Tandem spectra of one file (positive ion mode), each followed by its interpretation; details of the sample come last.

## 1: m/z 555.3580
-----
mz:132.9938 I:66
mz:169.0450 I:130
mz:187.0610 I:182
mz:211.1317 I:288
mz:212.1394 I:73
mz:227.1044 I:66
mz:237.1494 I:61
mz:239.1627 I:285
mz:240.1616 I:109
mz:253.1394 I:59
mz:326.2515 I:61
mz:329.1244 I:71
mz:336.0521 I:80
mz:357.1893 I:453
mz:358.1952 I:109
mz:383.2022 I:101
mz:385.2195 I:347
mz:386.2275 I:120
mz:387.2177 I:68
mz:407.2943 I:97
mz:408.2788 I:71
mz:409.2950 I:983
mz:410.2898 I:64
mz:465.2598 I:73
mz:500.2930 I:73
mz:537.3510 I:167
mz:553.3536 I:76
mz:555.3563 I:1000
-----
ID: [M+Na]+ of C28H52O9; a weak lead is CCCCCCCCCC(CC(=O)O)OC(=O)CC(CCCCCCC)OC1OC(C)C(O)C(O)C1O or something close to it. Likely class: Fatty Acyls. It comes off at 5.7 min.
Assigned peaks: 383.2022 C18H32NaO7+ (C10H20O2 lost); 329.1244 C13H22NaO8+; 253.1394 C12H22NaO4+; 237.1494 C14H21O3+; 187.0610 C8H11O5+
Chance of each structure for C28H52O9 [M+Na]+: CCCCCCCCCC(CC(=O)O)OC(=O)CC(CCCCCCC)OC1OC(C)C(O)C(O)C1O (41%); CCCCCCCCCC(CC(=O)OC(CCCCCCC)CC(=O)O)OC1OC(C)C(O)C(O)C1O (14%); other (45%)

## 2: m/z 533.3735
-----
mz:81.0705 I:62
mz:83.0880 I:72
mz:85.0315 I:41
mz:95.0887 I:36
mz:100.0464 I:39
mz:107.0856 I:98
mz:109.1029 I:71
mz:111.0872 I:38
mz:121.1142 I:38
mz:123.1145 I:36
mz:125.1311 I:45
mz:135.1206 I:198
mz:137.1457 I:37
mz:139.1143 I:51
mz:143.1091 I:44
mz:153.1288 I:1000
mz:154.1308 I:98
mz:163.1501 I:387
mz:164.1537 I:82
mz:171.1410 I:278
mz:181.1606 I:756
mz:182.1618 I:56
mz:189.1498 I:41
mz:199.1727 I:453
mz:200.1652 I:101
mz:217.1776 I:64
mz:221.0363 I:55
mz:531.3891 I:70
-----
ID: [M+H]+ of C28H52O9; a weak lead is CCCCCCCCCC(CC(=O)OC(CCCCCCC)CC(=O)O)OC1OC(C)C(O)C(O)C1O or something close to it. Likely class: Fatty Acyls. It comes off at 5.7 min.
Assigned peaks: 217.1776 C12H25O3+; 189.1498 C10H21O3+; 181.1606 C12H21O+; 153.1288 C10H17O+; 125.1311 C9H17+; 109.1029 C8H13+; 107.0856 C8H11+; 81.0705 C6H9+
Chance of each structure for C28H52O9 [M+H]+: CCCCCCCCCC(CC(=O)OC(CCCCCCC)CC(=O)O)OC1OC(C)C(O)C(O)C1O (26%); CCCCCCCCCC(CC(=O)O)OC(=O)CC(CCCCCCC)OC1OC(C)C(O)C(O)C1O (18%); other (56%)

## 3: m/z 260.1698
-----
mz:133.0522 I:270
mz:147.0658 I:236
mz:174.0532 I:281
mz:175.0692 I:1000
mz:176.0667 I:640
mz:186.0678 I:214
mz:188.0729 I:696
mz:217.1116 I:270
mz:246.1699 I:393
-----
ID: Reads as calcium adduct ion (CaC15H26N+). This scan alone may not settle the call. It comes off at 5.8 min.

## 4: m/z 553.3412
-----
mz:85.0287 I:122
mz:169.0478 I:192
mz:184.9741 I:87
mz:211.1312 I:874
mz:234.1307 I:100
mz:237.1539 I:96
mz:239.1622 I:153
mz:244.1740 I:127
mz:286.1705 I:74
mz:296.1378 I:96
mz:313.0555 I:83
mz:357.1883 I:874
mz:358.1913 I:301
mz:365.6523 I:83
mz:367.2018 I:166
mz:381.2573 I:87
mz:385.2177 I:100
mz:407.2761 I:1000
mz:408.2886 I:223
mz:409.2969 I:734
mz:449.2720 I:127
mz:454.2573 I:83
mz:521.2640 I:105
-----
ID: Ion C28H50NaO9+, likely [M+Na]+ of C28H50O9; structure open. This scan alone may not settle the call. It comes off at 5.5 min.
Assigned peaks: 407.2761 C22H40NaO5+ (C6H10O4 lost); 381.2573 C20H38NaO5+ (C8H12O4 lost); 313.0555 C11H14NaO9+; 85.0287 C4H5O2+
Chance of each structure for C28H50O9 [M+Na]+: CCCCCCC=CCC(CC(=O)OC(CCCCCCC)CC(=O)O)OC1OC(C)C(O)C(O)C1O (15%); CCCCCCCC=CC(CC(=O)O)OC(=O)CC(CCCCCCC)OC1OC(C)C(O)C(O)C1O (in silico) (5%); other (80%)

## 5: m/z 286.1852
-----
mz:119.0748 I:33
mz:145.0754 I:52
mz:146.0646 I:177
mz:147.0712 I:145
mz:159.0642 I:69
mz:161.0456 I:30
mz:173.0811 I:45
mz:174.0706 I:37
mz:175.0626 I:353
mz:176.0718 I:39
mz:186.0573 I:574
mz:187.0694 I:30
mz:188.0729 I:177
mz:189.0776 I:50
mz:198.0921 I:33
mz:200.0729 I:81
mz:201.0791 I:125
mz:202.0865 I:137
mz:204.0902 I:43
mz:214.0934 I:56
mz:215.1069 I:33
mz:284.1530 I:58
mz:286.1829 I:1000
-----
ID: Reads as calcium adduct ion (CaC17H28N+). It comes off at 5.5 min.

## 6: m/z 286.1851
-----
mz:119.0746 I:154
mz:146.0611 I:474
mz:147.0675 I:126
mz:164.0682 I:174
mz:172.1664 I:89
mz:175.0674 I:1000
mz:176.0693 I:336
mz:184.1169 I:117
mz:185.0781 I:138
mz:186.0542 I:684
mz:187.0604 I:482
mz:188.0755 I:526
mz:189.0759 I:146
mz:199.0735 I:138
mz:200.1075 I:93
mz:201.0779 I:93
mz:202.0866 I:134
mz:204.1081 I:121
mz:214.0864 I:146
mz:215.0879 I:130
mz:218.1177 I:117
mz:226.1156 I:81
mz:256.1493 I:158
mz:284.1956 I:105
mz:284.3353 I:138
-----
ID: Reads as calcium adduct ion (CaC15H29NNa+). It comes off at 5.5 min.

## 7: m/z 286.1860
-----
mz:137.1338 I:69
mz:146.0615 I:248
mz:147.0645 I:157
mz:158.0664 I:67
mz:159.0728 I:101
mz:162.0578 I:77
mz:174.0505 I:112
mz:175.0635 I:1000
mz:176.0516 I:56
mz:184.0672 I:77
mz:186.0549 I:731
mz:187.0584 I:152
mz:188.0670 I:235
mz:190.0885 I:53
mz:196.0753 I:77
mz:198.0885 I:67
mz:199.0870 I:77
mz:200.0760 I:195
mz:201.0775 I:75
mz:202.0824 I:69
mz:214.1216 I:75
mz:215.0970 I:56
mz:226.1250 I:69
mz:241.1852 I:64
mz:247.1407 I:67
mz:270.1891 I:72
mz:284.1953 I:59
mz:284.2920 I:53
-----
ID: Reads as calcium adduct ion (CaC15H29NNa+). It comes off at 5.6 min.

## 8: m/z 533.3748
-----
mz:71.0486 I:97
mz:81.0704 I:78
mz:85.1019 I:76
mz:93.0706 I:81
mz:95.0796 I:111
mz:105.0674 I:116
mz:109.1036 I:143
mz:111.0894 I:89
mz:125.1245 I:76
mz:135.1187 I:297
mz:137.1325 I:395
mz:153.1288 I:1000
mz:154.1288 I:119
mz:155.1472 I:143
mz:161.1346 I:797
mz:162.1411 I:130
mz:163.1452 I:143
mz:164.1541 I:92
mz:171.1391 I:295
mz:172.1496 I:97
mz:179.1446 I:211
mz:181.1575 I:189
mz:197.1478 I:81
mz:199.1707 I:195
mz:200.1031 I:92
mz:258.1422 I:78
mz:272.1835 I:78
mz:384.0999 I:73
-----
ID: Tentative composition C28H53O9+. Likely class: Fatty Acyls. It comes off at 5.4 min.
Assigned peaks: 199.1707 C12H23O2+; 181.1575 C12H21O+; 179.1446 C12H19O+; 171.1391 C10H19O2+; 153.1288 C10H17O+; 137.1325 C10H17+; 135.1187 C10H15+; 93.0706 C7H9+; 85.1019 C6H13+; 81.0704 C6H9+; 71.0486 C4H7O+
Chance of each structure for C28H52O9 [M+H]+: CCCCCCCCCC(CC(=O)OC(CCCCCCC)CC(=O)O)OC1OC(C)C(O)C(O)C1O (22%); CCCCCCCCCC(CC(=O)O)OC(=O)CC(CCCCCCC)OC1OC(C)C(O)C(O)C1O (21%); other (57%)

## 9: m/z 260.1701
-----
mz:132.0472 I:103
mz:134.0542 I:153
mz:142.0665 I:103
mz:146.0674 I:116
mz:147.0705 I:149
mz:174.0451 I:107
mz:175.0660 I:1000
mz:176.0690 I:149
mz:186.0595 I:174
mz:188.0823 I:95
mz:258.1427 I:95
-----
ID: Reads as calcium adduct ion (CaC15H26N+). This scan alone may not settle the call. It comes off at 5.6 min.

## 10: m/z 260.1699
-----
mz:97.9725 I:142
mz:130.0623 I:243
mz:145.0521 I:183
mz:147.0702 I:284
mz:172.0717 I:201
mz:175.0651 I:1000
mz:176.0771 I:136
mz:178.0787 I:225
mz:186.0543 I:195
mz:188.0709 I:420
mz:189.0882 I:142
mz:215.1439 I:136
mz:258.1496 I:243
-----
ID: Reads as calcium adduct ion (CaC15H26N+). This scan alone may not settle the call. It comes off at 5.4 min.

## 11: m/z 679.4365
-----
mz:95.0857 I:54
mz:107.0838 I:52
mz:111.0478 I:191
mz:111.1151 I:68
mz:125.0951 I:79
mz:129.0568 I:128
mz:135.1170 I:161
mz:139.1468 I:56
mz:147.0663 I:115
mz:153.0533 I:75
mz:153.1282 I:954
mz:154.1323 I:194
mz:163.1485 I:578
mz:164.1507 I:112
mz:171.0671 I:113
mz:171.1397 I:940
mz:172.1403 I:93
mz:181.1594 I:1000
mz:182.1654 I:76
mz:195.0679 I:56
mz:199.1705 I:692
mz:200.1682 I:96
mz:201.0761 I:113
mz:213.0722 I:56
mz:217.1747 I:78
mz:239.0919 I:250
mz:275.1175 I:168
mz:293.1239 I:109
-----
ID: [M+H]+ of C34H62O13; a weak lead is CCCCCCCCCC(CC(=O)O)OC(=O)CC(CCCCCCC)OC1OC(C)C(O)C(O)C1OC1OC(C)C(O)C(O)C1O or something close to it. Likely class: Fatty Acyls. It comes off at 5.4 min.
Assigned peaks: 293.1239 C12H21O8+; 239.0919 C12H15O5+; 213.0722 C17H9+; 201.0761 C9H13O5+; 199.1705 C12H23O2+; 181.1594 C12H21O+; 171.1397 C10H19O2+; 171.0671 C8H11O4+; 163.1485 C12H19+; 153.1282 C10H17O+; 153.0533 C8H9O3+; 147.0663 C6H11O4+; 139.1468 C10H19+; 135.1170 C10H15+; 125.0951 C8H13O+; 111.1151 C8H15+; 107.0838 C8H11+; 95.0857 C7H11+
Chance of each structure for C34H62O13 [M+H]+: CCCCCCCCCC(CC(=O)O)OC(=O)CC(CCCCCCC)OC1OC(C)C(O)C(O)C1OC1OC(C)C(O)C(O)C1O (16%); CCCCCCCCCC(CC(=O)OC(CCCCCCC)CC(=O)O)OC1OC(C)C(O)C(O)C1OC1OC(C)C(O)C(O)C1O (14%); CCCCCCCCCC(CC(=O)O)OC(=O)CC(CCCCCCC)OC1OC(C)C(O)C(OC2OC(C)C(O)C(O)C2O)C1O (4%); other (66%)

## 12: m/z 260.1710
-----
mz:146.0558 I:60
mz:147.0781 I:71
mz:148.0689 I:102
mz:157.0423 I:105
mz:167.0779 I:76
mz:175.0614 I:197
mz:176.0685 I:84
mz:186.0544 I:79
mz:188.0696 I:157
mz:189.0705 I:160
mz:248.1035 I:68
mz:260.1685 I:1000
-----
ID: Reads as calcium adduct ion (CaC15H26N+). This scan alone may not settle the call. It comes off at 5.5 min.

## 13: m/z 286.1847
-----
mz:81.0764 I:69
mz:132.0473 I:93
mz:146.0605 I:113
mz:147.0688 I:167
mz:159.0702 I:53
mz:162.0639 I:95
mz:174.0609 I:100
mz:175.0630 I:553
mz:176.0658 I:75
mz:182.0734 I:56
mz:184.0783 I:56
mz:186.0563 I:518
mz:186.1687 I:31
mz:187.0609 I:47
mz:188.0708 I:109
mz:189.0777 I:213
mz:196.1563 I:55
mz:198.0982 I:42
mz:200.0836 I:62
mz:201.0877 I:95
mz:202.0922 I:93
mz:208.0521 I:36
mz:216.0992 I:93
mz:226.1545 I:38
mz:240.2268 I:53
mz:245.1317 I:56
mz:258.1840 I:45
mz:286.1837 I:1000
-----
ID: Reads as calcium adduct ion (CaC15H29NNa+). This scan alone may not settle the call. It comes off at 5.7 min.

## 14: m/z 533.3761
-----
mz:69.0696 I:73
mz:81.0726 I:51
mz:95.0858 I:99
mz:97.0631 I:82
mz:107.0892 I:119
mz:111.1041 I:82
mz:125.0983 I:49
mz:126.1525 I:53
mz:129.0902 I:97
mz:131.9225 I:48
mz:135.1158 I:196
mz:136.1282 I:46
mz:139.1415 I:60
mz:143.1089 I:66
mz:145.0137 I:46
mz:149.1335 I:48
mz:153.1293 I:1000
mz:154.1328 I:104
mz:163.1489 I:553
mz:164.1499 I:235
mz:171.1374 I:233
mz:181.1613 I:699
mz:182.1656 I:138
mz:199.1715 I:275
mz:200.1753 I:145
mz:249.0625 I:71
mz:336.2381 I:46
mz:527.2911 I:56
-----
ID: Ion formula C28H53O9+; adduct and structure open. Some main peaks are unassigned, so the spectrum may be mixed. It comes off at 5.8 min.

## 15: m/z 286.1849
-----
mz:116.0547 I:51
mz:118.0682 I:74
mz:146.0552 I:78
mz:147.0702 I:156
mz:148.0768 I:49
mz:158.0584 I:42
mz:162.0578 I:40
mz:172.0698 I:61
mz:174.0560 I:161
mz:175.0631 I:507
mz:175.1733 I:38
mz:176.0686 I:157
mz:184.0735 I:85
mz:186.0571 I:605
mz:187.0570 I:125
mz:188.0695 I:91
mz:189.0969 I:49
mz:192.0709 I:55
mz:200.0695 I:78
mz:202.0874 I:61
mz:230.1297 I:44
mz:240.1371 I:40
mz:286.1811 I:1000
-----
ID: Reads as calcium adduct ion (CaC15H29NNa+). It comes off at 5.8 min.

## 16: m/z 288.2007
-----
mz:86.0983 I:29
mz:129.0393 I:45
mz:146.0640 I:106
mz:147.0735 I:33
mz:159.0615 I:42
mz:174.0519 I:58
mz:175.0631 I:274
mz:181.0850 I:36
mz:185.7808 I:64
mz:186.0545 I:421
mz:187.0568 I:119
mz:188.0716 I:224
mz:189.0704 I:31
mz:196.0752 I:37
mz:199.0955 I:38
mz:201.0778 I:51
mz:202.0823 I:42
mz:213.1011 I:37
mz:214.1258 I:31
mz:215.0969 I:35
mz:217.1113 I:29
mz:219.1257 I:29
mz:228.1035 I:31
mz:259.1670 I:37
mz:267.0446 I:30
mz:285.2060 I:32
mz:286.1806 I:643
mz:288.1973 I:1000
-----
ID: Reads as calcium adduct ion (CaC17H30N+). It comes off at 5.6 min.

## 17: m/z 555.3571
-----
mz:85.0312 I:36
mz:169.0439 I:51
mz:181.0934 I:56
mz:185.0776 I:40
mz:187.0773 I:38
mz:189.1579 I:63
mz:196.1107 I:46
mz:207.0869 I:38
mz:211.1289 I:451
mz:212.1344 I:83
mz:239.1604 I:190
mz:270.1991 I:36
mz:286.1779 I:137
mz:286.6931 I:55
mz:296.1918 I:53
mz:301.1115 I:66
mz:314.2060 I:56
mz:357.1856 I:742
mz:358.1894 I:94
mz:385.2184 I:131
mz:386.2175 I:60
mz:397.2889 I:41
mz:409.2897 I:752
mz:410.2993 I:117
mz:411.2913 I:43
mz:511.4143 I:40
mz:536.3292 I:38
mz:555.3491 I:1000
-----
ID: [M+Na]+ of C28H52O9; a weak lead is CCCCCCCCCC(CC(=O)O)OC(=O)CC(CCCCCCC)OC1OC(C)C(O)C(O)C1O or something close to it. It comes off at 5.9 min.
Assigned peaks: 555.3491 precursor; 409.2897 C22H42NaO5+ (C6H10O4 lost); 397.2889 C21H42NaO5+ (C7H10O4 lost); 357.1856 C16H30NaO7+ (C12H22O2 lost); 239.1604 C12H24NaO3+; 211.1289 C10H20NaO3+; 207.0869 C8H15O6+; 187.0773 C12H11O2+; 185.0776 C7H14NaO4+
Chance of each structure for C28H52O9 [M+Na]+: CCCCCCCCCC(CC(=O)O)OC(=O)CC(CCCCCCC)OC1OC(C)C(O)C(O)C1O (40%); CCCCCCCCCC(CC(=O)OC(CCCCCCC)CC(=O)O)OC1OC(C)C(O)C(O)C1O (15%); other (45%)

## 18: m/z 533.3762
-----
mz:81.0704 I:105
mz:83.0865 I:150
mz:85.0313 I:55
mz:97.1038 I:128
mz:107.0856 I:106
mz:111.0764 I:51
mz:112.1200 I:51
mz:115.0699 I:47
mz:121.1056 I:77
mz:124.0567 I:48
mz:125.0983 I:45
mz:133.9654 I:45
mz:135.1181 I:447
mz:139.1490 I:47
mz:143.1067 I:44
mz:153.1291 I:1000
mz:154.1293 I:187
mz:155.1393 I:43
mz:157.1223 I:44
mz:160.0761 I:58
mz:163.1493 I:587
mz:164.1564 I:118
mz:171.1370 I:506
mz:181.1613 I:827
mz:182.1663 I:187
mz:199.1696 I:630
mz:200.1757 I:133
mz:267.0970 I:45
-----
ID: [M+H]+ of C28H52O9; a weak lead is CCCCCCCCCC(CC(=O)OC(CCCCCCC)CC(=O)O)OC1OC(C)C(O)C(O)C1O or something close to it. Likely class: Fatty Acyls. It comes off at 5.8 min.
Assigned peaks: 199.1696 C12H23O2+; 171.1370 C10H19O2+; 163.1493 C12H19+; 157.1223 C9H17O2+; 153.1291 C10H17O+; 143.1067 C8H15O2+; 139.1490 C10H19+; 135.1181 C10H15+; 107.0856 C8H11+; 83.0865 C6H11+; 81.0704 C6H9+
Chance of each structure for C28H52O9 [M+H]+: CCCCCCCCCC(CC(=O)OC(CCCCCCC)CC(=O)O)OC1OC(C)C(O)C(O)C1O (26%); CCCCCCCCCC(CC(=O)O)OC(=O)CC(CCCCCCC)OC1OC(C)C(O)C(O)C1O (18%); other (56%)

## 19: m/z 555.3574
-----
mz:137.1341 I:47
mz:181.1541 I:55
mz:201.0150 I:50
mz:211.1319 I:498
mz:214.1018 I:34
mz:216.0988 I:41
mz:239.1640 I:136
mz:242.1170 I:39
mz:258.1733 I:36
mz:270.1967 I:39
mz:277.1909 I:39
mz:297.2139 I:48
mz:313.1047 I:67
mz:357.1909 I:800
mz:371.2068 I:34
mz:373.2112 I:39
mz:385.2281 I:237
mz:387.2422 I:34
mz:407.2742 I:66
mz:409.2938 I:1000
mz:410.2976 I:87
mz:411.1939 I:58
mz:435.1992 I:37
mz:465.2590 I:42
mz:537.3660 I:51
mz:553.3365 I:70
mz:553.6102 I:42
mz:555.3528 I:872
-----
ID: [M+Na]+ of C28H52O9; a weak lead is CCCCCCCCCC(CC(=O)O)OC(=O)CC(CCCCCCC)OC1OC(C)C(O)C(O)C1O or something close to it. This scan alone may not settle the call. It comes off at 5.7 min.
Assigned peaks: 555.3528 precursor; 407.2742 C22H40NaO5+ (C6H12O4 lost); 137.1341 C10H17+
Chance of each structure for C28H52O9 [M+Na]+: CCCCCCCCCC(CC(=O)O)OC(=O)CC(CCCCCCC)OC1OC(C)C(O)C(O)C1O (34%); CCCCCCCCCC(CC(=O)OC(CCCCCCC)CC(=O)O)OC1OC(C)C(O)C(O)C1O (11%); other (55%)

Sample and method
Sample origin: Pseudomonas aeruginosa
Acquired on: microTOF LC
Genotype: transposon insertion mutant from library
Strain: PA14
Extract: ethyl acetate/methanol
Data set: P aeruginosa PA14 transposon library ethyl acetate/methanol extractions
